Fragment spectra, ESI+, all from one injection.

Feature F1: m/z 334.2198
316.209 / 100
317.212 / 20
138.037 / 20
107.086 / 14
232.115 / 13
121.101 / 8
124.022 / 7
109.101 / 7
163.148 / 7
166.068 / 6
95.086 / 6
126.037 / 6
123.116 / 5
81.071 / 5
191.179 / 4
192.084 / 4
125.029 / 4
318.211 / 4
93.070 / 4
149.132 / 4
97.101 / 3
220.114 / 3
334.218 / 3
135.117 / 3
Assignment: Tentative composition C20H32NOS+. Elutes at 13.0 min.
Assigned peaks: 81.071 C6H9+; 95.086 C7H11+; 107.086 C8H11+; 109.101 C8H13+; 124.022 C6H6NS+; 126.037 C6H8NS+; 138.037 C7H8NS+; 163.148 C12H19+; 166.068 C9H12NS+; 191.179 C14H23+; 192.084 C11H14NS+; 232.115 C14H18NS+; 316.209 C20H30NS+ (loss of H2O); 334.218 C20H32NOS+ (precursor)

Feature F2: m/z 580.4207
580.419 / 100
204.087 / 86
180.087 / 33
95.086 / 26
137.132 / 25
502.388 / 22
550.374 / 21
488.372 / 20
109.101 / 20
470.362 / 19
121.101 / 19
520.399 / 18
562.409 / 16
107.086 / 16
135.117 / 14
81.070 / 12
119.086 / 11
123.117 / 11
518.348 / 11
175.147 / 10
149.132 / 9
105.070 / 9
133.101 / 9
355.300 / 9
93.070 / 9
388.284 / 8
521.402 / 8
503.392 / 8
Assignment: Likely formula C33H57NO7 ([M+H]+, ion C33H58NO7+). Elutes at 12.8 min.
Assigned peaks: 81.070 C6H9+; 93.070 C7H9+; 95.086 C7H11+; 105.070 C8H9+; 107.086 C8H11+; 109.101 C8H13+; 119.086 C9H11+; 149.132 C11H17+; 175.147 C13H19+; 180.087 C6H14NO5+; 204.087 C8H14NO5+; 355.300 C25H39O+; 388.284 C24H38NO3+; 470.362 C30H48NO3+; 488.372 C30H50NO4+ (loss of C3H8O3); 502.388 C31H52NO4+ (loss of C2H6O3); 518.348 C30H48NO6+ (loss of C3H10O); 520.399 C31H54NO5+ (loss of C2H4O2); 550.374 C31H52NO7+ (loss of C2H6); 562.409 C33H56NO6+ (loss of H2O); 580.419 C33H58NO7+ (precursor)

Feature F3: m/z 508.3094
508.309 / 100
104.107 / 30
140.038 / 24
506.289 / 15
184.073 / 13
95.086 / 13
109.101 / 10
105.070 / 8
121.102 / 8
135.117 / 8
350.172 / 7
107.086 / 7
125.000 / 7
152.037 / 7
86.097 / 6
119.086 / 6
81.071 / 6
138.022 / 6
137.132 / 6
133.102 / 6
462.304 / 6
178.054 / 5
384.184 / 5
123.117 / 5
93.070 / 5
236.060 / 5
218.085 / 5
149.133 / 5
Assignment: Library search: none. No confident formula. Precursor loses CH2O2 to 462.304. Fragments with one fitting formula: 149.133 C11H17+, 119.086 C9H11+, 109.101 C8H13+, 107.086 C8H11+, 105.070 C8H9+, 104.107 C5H14NO+, 95.086 C7H11+, 93.070 C7H9+, 86.097 C5H12N+, 81.071 C6H9+. Commonly read as 104.107 (choline), though other structures fit. Elutes at 12.9 min.

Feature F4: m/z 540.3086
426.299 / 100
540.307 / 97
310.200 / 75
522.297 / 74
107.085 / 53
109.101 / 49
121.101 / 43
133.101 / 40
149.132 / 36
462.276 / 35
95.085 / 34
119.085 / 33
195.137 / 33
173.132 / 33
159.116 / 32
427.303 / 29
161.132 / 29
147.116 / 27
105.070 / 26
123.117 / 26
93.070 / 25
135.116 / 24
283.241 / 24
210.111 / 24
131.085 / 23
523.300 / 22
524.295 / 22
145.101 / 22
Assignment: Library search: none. Formula candidates: C28H47NO7P+ (score 0.61, explains 100%); C35H42NO4+ (score 0.29, explains 100%). If right, neutral C28H46NO7P, [M+H]+. Assuming C28H47NO7P+: fragments: 522.297 C28H45NO6P+, 462.276 C26H41NO4P+, 310.200 C17H28NO4+, 283.241 C21H31+, 210.111 C11H16NO3+, 195.137 C12H19O2+, 173.132 C13H17+, 161.132 C12H17+, 159.116 C12H15+, 149.132 C11H17+, 147.116 C11H15+, 145.101 C11H13+, 131.085 C10H11+, 119.085 C9H11+, 109.101 C8H13+, 107.085 C8H11+, 105.070 C8H9+, 95.085 C7H11+, 93.070 C7H9+. Precursor loses H2O to 522.297. Elutes at 12.9 min.

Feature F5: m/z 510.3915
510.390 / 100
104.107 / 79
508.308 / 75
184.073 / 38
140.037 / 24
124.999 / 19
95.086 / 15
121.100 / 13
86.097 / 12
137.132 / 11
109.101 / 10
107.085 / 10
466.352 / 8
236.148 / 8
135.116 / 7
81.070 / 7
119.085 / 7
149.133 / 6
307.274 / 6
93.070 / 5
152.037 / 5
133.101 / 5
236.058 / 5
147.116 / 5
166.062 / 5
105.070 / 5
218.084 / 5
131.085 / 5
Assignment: A weak lead: LPC O-18:0, C26H56NO6P, [M+H]+. Elutes at 12.8 min.
Assigned peaks: 81.070 C6H9+; 86.097 C5H12N+; 93.070 C7H9+; 95.086 C7H11+; 104.107 C5H14NO+; 105.070 C8H9+; 107.085 C8H11+; 109.101 C8H13+; 119.085 C9H11+; 124.999 C2H6O4P+; 131.085 C10H11+; 147.116 C11H15+; 149.133 C11H17+; 166.062 C5H13NO3P+; 184.073 C5H15NO4P+; 510.390 C26H57NO6P+ (precursor)

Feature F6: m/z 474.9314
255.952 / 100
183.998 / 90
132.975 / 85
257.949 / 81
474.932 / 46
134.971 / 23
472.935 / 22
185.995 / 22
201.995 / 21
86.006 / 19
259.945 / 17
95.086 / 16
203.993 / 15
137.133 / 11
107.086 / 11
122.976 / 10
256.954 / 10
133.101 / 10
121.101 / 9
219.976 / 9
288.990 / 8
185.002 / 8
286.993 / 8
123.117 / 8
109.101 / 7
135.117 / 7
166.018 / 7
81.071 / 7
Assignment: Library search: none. No confident formula. Fragments with one fitting formula: 109.101 C8H13+, 107.086 C8H11+, 95.086 C7H11+, 81.071 C6H9+. Elutes at 13.1 min.

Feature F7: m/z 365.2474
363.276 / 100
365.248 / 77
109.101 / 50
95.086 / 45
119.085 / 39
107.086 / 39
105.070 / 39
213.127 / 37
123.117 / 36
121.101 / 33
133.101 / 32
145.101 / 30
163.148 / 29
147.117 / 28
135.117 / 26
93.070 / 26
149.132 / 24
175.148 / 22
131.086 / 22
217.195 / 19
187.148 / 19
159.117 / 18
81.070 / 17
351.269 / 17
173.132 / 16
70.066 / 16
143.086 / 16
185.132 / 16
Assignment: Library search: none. No confident formula. Fragments with one fitting formula: 163.148 C12H19+, 159.117 C12H15+, 149.132 C11H17+, 147.117 C11H15+, 145.101 C11H13+, 143.086 C11H11+, 131.086 C10H11+, 119.085 C9H11+, 109.101 C8H13+, 107.086 C8H11+, 105.070 C8H9+, 95.086 C7H11+, 93.070 C7H9+, 81.070 C6H9+, 70.066 C4H8N+. Commonly read as 70.066 (proline immonium), though other structures fit. Elutes at 12.9 min.

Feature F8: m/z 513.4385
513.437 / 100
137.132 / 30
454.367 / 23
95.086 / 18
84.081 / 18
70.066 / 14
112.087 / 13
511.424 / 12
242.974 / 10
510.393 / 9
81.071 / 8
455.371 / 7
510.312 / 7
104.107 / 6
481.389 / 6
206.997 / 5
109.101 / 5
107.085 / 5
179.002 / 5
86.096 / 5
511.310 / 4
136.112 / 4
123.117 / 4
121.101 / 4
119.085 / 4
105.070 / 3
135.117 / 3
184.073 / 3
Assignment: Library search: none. No confident formula. Precursor loses C3H9N to 454.367. Fragments with one fitting formula: 136.112 C9H14N+, 119.085 C9H11+, 109.101 C8H13+, 107.085 C8H11+, 105.070 C8H9+, 104.107 C5H14NO+, 95.086 C7H11+, 86.096 C5H12N+, 84.081 C5H10N+, 81.071 C6H9+, 70.066 C4H8N+. Commonly read as 104.107 (choline), 84.081 (lysine or pipecolate immonium), 70.066 (proline immonium), though other structures fit. Elutes at 13.1 min.

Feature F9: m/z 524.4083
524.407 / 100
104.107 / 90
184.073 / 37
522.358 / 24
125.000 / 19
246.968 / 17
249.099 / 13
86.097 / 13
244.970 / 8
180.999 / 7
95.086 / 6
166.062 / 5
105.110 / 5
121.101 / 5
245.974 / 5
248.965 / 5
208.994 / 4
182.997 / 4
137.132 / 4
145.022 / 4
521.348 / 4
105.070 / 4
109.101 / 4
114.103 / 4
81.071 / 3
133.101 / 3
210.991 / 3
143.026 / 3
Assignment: A weak lead: LPC O-19:0, C27H58NO6P, [M+H]+. Elutes at 12.9 min.
Assigned peaks: 86.097 C5H12N+; 95.086 C7H11+; 104.107 C5H14NO+; 105.070 C8H9+; 109.101 C8H13+; 125.000 C2H6O4P+; 166.062 C5H13NO3P+; 184.073 C5H15NO4P+; 524.407 C27H59NO6P+ (precursor)

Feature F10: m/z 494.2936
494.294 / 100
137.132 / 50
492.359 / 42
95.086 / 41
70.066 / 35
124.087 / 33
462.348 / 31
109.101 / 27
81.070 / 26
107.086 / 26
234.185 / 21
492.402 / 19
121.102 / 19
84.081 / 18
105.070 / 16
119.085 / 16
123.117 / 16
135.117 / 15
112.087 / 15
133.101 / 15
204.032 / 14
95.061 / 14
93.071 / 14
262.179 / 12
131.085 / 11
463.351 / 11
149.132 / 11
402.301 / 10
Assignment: Tentative composition C27H44NO5S+. This scan alone may not settle the call. Elutes at 13.0 min.
Assigned peaks: 70.066 C4H8N+; 81.070 C6H9+; 84.081 C5H10N+; 93.071 C7H9+; 95.086 C7H11+; 105.070 C8H9+; 107.086 C8H11+; 109.101 C8H13+; 119.085 C9H11+; 131.085 C10H11+; 149.132 C11H17+; 204.032 C7H10NO4S+; 234.185 C15H24NO+; 262.179 C16H24NO2+; 494.294 C27H44NO5S+ (precursor)

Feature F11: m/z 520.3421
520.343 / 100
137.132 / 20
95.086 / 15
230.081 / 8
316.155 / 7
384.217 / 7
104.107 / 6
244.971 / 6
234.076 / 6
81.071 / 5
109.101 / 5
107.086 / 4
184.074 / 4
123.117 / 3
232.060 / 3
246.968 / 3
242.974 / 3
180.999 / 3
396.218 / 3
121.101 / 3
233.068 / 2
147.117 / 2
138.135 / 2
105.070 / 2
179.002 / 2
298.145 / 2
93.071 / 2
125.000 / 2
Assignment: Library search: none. No confident formula. Fragments with one fitting formula: 147.117 C11H15+, 109.101 C8H13+, 107.086 C8H11+, 105.070 C8H9+, 104.107 C5H14NO+, 95.086 C7H11+, 93.071 C7H9+, 81.071 C6H9+. Commonly read as 104.107 (choline), though other structures fit. Elutes at 13.1 min.

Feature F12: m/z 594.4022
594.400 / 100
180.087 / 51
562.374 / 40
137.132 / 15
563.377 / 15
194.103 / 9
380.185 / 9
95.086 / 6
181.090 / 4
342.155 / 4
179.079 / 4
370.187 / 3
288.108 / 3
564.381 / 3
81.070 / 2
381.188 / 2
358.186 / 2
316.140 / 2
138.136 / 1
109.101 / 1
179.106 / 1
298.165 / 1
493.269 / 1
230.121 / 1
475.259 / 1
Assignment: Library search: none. Formula candidates: C33H56NO8+ (score 0.21, explains 94%). Precursor loses CH4O to 562.374. Fragments with one fitting formula: 95.086 C7H11+. Elutes at 13.0 min.

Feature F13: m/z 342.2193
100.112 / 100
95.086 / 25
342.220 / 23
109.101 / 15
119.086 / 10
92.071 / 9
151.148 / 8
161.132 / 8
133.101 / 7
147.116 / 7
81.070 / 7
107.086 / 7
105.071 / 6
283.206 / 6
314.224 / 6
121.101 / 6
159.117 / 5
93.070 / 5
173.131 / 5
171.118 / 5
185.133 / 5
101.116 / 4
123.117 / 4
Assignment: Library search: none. Formula candidates: C20H28N3O2+ (score 0.09, explains 100%). Fragments with one fitting formula: 159.117 C12H15+, 151.148 C11H19+, 119.086 C9H11+, 109.101 C8H13+, 107.086 C8H11+, 105.071 C8H9+, 100.112 C6H14N+, 95.086 C7H11+, 93.070 C7H9+, 92.071 C3H10NO2+, 81.070 C6H9+. Elutes at 13.2 min.

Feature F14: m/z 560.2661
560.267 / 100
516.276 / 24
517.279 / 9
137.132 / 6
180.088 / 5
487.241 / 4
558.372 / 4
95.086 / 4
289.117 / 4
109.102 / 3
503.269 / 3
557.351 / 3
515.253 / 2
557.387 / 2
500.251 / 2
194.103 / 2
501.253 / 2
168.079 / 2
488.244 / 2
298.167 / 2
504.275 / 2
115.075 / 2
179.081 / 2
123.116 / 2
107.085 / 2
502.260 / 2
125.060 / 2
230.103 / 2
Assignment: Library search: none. No confident formula. Precursor loses CO2 to 516.276. Fragments with one fitting formula: 125.060 C7H9O2+, 109.102 C8H13+, 107.085 C8H11+, 95.086 C7H11+. Elutes at 13.2 min.

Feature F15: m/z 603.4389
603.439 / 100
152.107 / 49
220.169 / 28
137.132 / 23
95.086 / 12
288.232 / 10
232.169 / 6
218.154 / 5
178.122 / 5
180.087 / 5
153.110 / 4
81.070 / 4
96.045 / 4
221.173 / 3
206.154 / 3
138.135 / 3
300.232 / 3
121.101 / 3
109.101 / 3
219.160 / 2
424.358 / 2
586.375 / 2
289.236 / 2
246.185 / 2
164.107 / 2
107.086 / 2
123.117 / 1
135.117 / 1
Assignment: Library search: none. Formula candidates: C35H59N2O6+ (score 0.10, explains 93%). Fragments with one fitting formula: 109.101 C8H13+, 95.086 C7H11+, 81.070 C6H9+. Elutes at 13.1 min.

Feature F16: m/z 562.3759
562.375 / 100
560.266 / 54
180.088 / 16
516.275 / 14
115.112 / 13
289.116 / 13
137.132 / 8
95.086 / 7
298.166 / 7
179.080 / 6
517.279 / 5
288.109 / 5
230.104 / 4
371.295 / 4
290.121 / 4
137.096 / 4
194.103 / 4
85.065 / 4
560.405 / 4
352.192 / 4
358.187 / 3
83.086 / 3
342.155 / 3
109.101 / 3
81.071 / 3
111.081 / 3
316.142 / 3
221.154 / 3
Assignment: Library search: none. No confident formula. Fragments with one fitting formula: 109.101 C8H13+, 95.086 C7H11+, 85.065 C5H9O+, 83.086 C6H11+, 81.071 C6H9+. Elutes at 13.2 min.

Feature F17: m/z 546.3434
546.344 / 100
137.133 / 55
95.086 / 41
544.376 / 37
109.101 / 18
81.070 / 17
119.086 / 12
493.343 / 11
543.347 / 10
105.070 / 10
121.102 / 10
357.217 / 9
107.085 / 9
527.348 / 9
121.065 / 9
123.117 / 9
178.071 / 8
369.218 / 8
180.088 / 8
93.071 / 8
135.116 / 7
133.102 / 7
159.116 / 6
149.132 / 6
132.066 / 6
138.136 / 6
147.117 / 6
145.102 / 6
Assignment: Tentative composition C31H48NO7+. This scan alone may not settle the call. Elutes at 13.2 min.
Assigned peaks: 81.070 C6H9+; 93.071 C7H9+; 95.086 C7H11+; 105.070 C8H9+; 107.085 C8H11+; 109.101 C8H13+; 119.086 C9H11+; 121.065 C8H9O+; 132.066 C5H10NO3+; 145.102 C11H13+; 147.117 C11H15+; 149.132 C11H17+; 159.116 C12H15+; 178.071 C6H12NO5+; 180.088 C6H14NO5+; 546.344 C31H48NO7+ (precursor)
Structure candidates for C31H47NO7 [M+H]+, most likely first: COC1CC2C3(C)CCC4C(C)(C)CCCC4(C)C3CC(OC(C)=O)C2(C)C2=C1C(=O)N(CC(=O)O)C2OC (0.25); something else (0.75)

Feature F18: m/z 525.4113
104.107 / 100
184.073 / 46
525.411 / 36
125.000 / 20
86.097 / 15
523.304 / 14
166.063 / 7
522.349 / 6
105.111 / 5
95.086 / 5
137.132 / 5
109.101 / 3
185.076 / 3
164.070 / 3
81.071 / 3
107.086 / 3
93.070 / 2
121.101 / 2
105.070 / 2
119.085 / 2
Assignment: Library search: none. No confident formula. Fragments with one fitting formula: 104.107 C5H14NO+, 95.086 C7H11+, 86.097 C5H12N+. Commonly read as 104.107 (choline), though other structures fit. Elutes at 13.2 min.

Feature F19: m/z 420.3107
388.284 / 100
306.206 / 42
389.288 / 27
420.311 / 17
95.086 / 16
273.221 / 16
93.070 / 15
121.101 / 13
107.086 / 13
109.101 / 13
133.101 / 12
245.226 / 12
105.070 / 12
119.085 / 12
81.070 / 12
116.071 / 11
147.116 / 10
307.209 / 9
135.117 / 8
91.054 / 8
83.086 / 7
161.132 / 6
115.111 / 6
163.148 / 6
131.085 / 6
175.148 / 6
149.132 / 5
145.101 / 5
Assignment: Likely formula C25H41NO4 ([M+H]+, ion C25H42NO4+). Elutes at 13.1 min.
Assigned peaks: 81.070 C6H9+; 83.086 C6H11+; 91.054 C7H7+; 93.070 C7H9+; 95.086 C7H11+; 105.070 C8H9+; 107.086 C8H11+; 109.101 C8H13+; 115.111 C7H15O+; 116.071 C5H10NO2+; 119.085 C9H11+; 131.085 C10H11+; 145.101 C11H13+; 147.116 C11H15+; 149.132 C11H17+; 161.132 C12H17+; 163.148 C12H19+; 175.148 C13H19+; 245.226 C18H29+; 273.221 C19H29O+; 306.206 C18H28NO3+; 388.284 C24H38NO3+ (loss of CH4O); 420.311 C25H42NO4+ (precursor)

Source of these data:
Organism or sample type: Tethya (sponge)
Sample: setting: Solomon Islands; method: C18 reversed phase, positive ESI, Bruker ImpactII Qq-TOF; extract: dichloromethane-methanol (1:1); material: frozen sponge tissue
Study: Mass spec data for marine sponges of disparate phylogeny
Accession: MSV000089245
